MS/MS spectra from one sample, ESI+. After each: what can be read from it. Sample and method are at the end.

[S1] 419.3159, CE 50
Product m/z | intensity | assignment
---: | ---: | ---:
149.023 | 1000 | C8H5O3+
57.070 | 187 | C4H9+
71.086 | 175 | C5H11+
375.271 | 157 | 
215.036 | 157 | 
85.101 | 85 | C6H13+
204.932 | 79 | 
370.936 | 76 | 
72.081 | 75 | 
56.965 | 74 | 
196.929 | 72 | 
194.961 | 68 | 
284.860 | 65 | 
151.020 | 60 | 
233.807 | 58 | 
127.989 | 58 | 
124.038 | 51 | 
78.002 | 46 | 
55.023 | 41 | 
106.871 | 40 | 
107.085 | 39 | 
58.013 | 38 | 
Call: Ion C26H43O4+, likely [M+H]+ of C26H42O4; structure open. Class: Benzene and substituted derivatives.
Ranked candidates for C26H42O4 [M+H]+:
- Diisononyl phthalate, CC(C)CCCCCCOC(=O)c1ccccc1C(=O)OCCCCCCC(C)C 17%
- Octyl decyl phthalate, CCCCCCCCCCOC(=O)c1ccccc1C(=O)OCCCCCCCC 5%
- Dinonyl phthalate, CCCCCCCCCOC(=O)c1ccccc1C(=O)OCCCCCCCCC 3%
- something else 75%

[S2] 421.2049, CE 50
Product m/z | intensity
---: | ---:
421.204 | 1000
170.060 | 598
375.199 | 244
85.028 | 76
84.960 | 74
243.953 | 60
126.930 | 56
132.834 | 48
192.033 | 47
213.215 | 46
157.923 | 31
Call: Tentative composition C17H34NaO10+. Another ion of the same compound would help confirm this.

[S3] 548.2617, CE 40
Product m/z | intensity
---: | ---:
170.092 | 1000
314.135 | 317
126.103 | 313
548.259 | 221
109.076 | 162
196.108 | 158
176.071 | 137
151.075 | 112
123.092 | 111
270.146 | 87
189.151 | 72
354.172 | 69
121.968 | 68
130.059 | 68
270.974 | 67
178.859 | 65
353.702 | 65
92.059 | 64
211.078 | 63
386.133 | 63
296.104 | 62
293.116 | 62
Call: Low-mass fragments fit 170.092 C7H12N3O2+, 126.103 C6H12N3+, 123.092 C7H11N2+, 109.076 C6H9N2+.

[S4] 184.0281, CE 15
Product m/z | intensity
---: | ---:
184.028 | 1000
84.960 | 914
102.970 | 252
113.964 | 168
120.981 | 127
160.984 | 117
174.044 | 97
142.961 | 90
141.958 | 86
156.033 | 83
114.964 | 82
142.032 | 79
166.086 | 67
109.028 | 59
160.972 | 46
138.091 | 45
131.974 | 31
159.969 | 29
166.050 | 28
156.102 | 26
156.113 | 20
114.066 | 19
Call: Reads as inorganic or metal-containing ion.

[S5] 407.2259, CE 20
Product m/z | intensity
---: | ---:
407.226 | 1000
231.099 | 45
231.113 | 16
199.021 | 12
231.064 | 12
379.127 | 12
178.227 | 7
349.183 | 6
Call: Tentative composition C17H36NaO9+. Another ion of the same compound would help confirm this.

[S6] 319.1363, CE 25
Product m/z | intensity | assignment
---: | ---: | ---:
319.136 | 1000 | precursor
261.131 | 93 | C10H22NaO6+ (loss of C2H2O2)
236.023 | 19 | 
85.028 | 10 | C4H5O2+
254.033 | 8 | 
Call: Tentative composition C12H24NaO8+.

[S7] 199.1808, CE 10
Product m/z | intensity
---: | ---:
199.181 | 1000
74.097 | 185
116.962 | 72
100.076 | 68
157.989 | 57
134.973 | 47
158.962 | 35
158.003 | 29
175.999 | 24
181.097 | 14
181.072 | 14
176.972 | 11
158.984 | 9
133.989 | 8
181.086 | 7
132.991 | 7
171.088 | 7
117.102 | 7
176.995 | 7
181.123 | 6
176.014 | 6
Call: Tentative composition C11H23N2O+. The call may need more than this one scan.

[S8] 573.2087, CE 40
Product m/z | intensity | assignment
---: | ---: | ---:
366.118 | 1000 | C17H20NO8+
190.086 | 812 | C11H12NO2+
509.192 | 792 | C27H29N2O8+ (loss of CH2O2 + H2O)
351.171 | 757 | C21H23N2O3+
348.108 | 748 | C17H18NO7+
146.097 | 542 | C10H12N+
527.203 | 521 | C27H31N2O9+ (loss of CH2O2)
118.065 | 278 | C8H8N+
164.071 | 247 | C9H10NO2+
144.081 | 227 | C10H10N+
467.181 | 227 | C25H27N2O7+ (loss of C3H6O4)
117.070 | 220 | C9H9+
322.092 | 187 | C15H16NO7+
306.098 | 115 | C15H16NO6+
188.071 | 93 | C11H10NO2+
305.165 | 87 | C20H21N2O+
333.160 | 85 | C21H21N2O2+
235.108 | 62 | C12H15N2O3+
217.097 | 58 | C12H13N2O2+
393.131 | 48 | C18H21N2O8+ (loss of C10H12O3)
340.103 | 48 | C15H18NO8+
161.108 | 47 | C10H13N2+
Call: Tentatively O=C(CN1C(=O)C(NC(CCc2ccccc2)C(=O)O)CCc2ccccc21)OC1OC(C(=O)O)C(O)C(O)C1O or a related isomer (C28H32N2O11, [M+H]+).
Ranked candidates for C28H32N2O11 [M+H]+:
- O=C(CN1C(=O)C(NC(CCc2ccccc2)C(=O)O)CCc2ccccc21)OC1OC(C(=O)O)C(O)C(O)C1O 35%
- O=C(O)CN1C(=O)C(NC(CCc2ccccc2)C(=O)OC2OC(C(=O)O)C(O)C(O)C2O)CCc2ccccc21 (in silico) 3%
- something else 62%

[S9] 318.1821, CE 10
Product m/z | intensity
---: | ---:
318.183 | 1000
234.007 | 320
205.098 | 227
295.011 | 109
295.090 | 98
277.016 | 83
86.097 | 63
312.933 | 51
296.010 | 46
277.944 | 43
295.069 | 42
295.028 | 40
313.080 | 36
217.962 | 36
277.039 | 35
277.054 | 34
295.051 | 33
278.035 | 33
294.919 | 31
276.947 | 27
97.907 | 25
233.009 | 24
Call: Tentative composition C17H24N3O3+. This scan alone may not settle the call.

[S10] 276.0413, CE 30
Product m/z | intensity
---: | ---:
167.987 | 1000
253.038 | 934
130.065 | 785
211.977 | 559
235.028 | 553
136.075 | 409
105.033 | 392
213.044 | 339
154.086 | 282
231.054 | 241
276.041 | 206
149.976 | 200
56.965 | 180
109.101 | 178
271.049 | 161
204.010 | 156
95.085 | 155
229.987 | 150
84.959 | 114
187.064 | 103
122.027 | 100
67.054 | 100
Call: Low-mass fragments fit 130.065 C9H8N+, 105.033 C7H5O+, 67.054 C5H7+.

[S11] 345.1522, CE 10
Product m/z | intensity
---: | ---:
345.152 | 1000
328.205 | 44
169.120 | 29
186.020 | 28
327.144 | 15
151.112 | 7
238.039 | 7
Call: Neutral losses: C6H8O6 to 169.120. Low-mass fragments fit 151.112 C10H15O+.

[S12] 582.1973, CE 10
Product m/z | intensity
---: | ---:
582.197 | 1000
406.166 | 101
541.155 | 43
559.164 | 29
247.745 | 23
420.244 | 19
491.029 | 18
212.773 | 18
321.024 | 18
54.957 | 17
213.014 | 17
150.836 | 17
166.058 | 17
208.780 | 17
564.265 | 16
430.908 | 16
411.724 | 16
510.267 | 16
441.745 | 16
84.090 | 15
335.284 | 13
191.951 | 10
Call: Ion formula C25H33ClN5O9+; adduct and structure open. Another ion of the same compound would help confirm this.

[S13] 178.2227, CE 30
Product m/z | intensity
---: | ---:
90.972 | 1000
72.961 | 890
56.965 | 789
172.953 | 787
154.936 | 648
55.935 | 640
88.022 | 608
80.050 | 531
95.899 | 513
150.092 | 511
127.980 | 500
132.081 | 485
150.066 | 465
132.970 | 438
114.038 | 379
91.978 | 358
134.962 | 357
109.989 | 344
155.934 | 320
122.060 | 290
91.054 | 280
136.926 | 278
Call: No confident match or formula.

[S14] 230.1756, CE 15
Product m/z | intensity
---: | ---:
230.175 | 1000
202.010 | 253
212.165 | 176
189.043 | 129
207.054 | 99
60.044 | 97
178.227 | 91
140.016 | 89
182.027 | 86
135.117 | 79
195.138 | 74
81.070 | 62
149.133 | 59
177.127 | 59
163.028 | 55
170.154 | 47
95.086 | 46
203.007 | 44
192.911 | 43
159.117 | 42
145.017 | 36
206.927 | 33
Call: Tentative composition C12H24NO3+.

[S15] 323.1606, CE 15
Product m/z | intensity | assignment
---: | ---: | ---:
182.081 | 1000 | C9H12NO3+ (loss of C7H11NO2)
277.096 | 142 | C14H15NO5+•
164.071 | 124 | C9H10NO2+ (loss of C7H13NO3)
124.076 | 42 | C7H10NO+ (loss of C9H13NO4)
323.163 | 36 | precursor
Call: Tentative composition C16H23N2O5+.

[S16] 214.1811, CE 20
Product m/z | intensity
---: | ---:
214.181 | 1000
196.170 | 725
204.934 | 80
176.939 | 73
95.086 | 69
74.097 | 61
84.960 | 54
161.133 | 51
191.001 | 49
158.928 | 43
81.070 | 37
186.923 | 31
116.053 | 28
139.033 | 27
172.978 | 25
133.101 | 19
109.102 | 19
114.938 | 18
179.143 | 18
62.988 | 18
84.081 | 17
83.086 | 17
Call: Neutral losses: H2O to 196.170. Low-mass fragments fit 95.086 C7H11+, 81.070 C6H9+, 74.097 C4H12N+.

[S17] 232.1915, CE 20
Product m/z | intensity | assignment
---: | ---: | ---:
214.181 | 1000 | C12H24NO2+ (loss of H2O)
196.170 | 493 | C12H22NO+ (loss of 2 H2O)
232.191 | 290 | precursor
174.128 | 232 | 
161.133 | 76 | C12H17+ (loss of H9NO3)
208.956 | 65 | 
163.028 | 61 | 
194.911 | 60 | 
207.054 | 53 | 
95.086 | 48 | C7H11+ (loss of C5H15NO3)
84.960 | 45 | 
179.143 | 41 | C12H19O+ (loss of 2 H2O + NH3)
189.044 | 40 | 
137.964 | 34 | 
214.918 | 26 | 
209.982 | 25 | 
186.923 | 25 | 
212.922 | 24 | 
209.011 | 23 | 
155.975 | 23 | 
178.227 | 23 | 
217.018 | 22 | 
Call: Tentative composition C12H26NO3+. The call may need more than this one scan.

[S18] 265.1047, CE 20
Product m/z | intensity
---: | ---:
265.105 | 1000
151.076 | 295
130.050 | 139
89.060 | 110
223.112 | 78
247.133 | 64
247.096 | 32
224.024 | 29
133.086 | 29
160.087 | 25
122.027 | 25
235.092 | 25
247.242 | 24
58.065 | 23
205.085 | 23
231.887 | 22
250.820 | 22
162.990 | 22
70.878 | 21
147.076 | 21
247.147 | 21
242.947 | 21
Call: Formula candidates: C10H13N6O3+, score 0.75. The first would be C10H12N6O3 as [M+H]+. Assuming C10H13N6O3+: main product ions: 160.087 C9H10N3+, 130.050 C5H8NO3+, 89.060 C4H9O2+, 58.065 C3H8N+.

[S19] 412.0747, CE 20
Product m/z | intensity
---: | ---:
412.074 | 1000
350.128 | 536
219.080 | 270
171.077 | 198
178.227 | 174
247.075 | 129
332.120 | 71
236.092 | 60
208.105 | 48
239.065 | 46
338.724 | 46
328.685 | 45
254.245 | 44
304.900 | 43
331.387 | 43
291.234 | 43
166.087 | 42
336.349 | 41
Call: Low-mass fragments fit 171.077 C7H11N2O3+, 166.087 C9H12NO2+.

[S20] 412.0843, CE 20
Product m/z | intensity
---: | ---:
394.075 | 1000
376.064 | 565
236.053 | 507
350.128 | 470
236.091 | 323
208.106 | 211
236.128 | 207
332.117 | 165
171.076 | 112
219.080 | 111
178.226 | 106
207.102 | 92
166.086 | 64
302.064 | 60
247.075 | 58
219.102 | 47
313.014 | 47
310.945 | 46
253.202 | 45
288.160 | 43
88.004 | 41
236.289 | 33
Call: Neutral losses: H2O to 394.075, 2 H2O to 376.064, HPO3 to 332.117, C6H8O6 to 236.053. Low-mass fragments fit 171.076 C7H11N2O3+. Formula candidates: C15H19N5O5PS+, score 0.15.

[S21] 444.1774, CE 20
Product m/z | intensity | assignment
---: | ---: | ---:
251.103 | 1000 | C12H15N2O4+ (loss of C10H11NO3)
279.098 | 244 | C13H15N2O5+ (loss of C9H11NO2)
166.087 | 133 | C9H12NO2+
136.076 | 77 | C8H10NO+
120.081 | 38 | 
403.093 | 38 | 
365.431 | 35 | 
343.073 | 34 | 
287.083 | 32 | 
72.998 | 30 | 
328.773 | 30 | 
444.174 | 30 | precursor
164.204 | 29 | 
283.192 | 29 | 
440.169 | 28 | 
124.028 | 28 | 
215.897 | 28 | 
52.080 | 25 | 
Call: Tentatively Asp-Tyr-Phe, NC(CC(=O)O)C(=O)NC(Cc1ccc(O)cc1)C(=O)NC(Cc1ccccc1)C(=O)O or a related isomer (C22H25N3O7, [M+H]+).
Ranked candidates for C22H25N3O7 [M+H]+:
- Asp-Tyr-Phe, NC(CC(=O)O)C(=O)NC(Cc1ccc(O)cc1)C(=O)NC(Cc1ccccc1)C(=O)O 70%
- something else 30%

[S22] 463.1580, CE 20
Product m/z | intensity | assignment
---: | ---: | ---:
287.125 | 1000 | C15H20NaO4+ (loss of C6H8O6)
287.091 | 101 | C16H15O5+ (loss of C5H13NaO5)
439.843 | 30 | 
287.056 | 23 | 
463.158 | 23 | precursor
422.064 | 21 | 
273.971 | 21 | 
Call: Tentative composition C21H28NaO10+. This scan alone may not settle the call.

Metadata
Organism listed for the study: Homo sapiens
Study: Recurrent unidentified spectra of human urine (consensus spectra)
